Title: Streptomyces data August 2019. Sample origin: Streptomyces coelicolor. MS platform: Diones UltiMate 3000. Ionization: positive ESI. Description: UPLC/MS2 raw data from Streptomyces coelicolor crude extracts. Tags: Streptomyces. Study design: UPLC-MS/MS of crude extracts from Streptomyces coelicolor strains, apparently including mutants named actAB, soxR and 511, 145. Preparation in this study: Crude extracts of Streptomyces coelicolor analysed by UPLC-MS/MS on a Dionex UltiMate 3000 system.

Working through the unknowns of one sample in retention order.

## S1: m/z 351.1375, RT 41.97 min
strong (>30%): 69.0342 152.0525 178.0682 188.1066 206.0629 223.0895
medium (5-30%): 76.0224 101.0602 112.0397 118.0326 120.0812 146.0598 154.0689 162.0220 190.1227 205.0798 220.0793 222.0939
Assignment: Neutral losses: C5H7NO3 to 222.0939. Ion C17H23N2O4S+, likely [M+H]+ of C17H22N2O4S; structure open. Likely class: Carboxylic acids and derivatives. A better scan would help confirm this. Estimated probability 0.86.

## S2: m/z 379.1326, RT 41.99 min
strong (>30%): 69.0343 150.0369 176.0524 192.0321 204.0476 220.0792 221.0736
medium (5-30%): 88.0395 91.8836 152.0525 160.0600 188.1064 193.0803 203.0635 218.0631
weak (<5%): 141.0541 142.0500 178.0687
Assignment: Neutral losses: C8H13NO5 to 176.0524. Best ion formula, uncertain: C18H23N2O5S+. Estimated probability 0.64.

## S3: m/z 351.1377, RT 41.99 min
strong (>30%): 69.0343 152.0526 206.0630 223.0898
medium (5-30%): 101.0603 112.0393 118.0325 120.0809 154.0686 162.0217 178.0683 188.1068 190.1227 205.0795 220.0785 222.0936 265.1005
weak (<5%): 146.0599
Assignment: Neutral losses: C5H7NO3 to 222.0936. Ion C17H23N2O4S+, likely [M+H]+ of C17H22N2O4S; structure open. Likely class: Carboxylic acids and derivatives. A better scan would help confirm this. Estimated probability 0.85.

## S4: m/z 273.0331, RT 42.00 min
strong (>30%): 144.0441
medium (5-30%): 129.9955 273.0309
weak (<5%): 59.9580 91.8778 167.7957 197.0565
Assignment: Tentatively Indolokine A5, O=C(O)c1csc(C(=O)c2c[nH]c3ccccc23)n1 or a related isomer (C13H8N2O3S, [M+H]+). Likely class: Indoles and derivatives. Estimated probability 0.51.
Possible structures for C13H8N2O3S [M+H]+ (probability): Indolokine A5, O=C(O)c1csc(C(=O)c2c[nH]c3ccccc23)n1 (0.46) | something else (0.54)

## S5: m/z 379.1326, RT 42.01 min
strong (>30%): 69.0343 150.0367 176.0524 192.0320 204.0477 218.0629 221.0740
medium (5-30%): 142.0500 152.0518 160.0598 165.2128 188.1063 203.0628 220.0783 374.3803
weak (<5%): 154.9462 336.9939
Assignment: Neutral losses: C8H13NO5 to 176.0524. Best ion formula, uncertain: C18H23N2O5S+. Estimated probability 0.64.

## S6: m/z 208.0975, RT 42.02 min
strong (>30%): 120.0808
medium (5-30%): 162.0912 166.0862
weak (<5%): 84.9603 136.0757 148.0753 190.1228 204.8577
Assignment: Neutral losses: C2H2O to 166.0862, CH2O2 to 162.0912. [M+H]+ of C11H13NO3; best candidate, uncertain: N-acetylphenylalanine, CC(=O)NC(Cc1ccccc1)C(=O)O. Likely class: Carboxylic acids and derivatives. Estimated probability 0.61.
Possible structures for C11H13NO3 [M+H]+ (probability): N-acetylphenylalanine, CC(=O)NC(Cc1ccccc1)C(=O)O (0.61) | something else (0.39)

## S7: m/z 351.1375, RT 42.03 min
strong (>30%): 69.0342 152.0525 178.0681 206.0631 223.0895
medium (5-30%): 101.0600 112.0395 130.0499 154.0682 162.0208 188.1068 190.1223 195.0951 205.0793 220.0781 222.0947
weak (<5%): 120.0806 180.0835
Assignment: Neutral losses: C5H7NO3 to 222.0947. Ion C17H23N2O4S+, likely [M+H]+ of C17H22N2O4S; structure open. A better scan would help confirm this. Estimated probability 0.86.

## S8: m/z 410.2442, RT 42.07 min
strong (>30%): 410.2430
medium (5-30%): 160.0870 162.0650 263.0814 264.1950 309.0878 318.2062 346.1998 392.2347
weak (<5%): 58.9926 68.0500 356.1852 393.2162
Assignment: Neutral losses: NH3 to 393.2162, H2O to 392.2347. By mass alone: 68.0500 C4H6N+. Formula: undetermined. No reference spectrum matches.
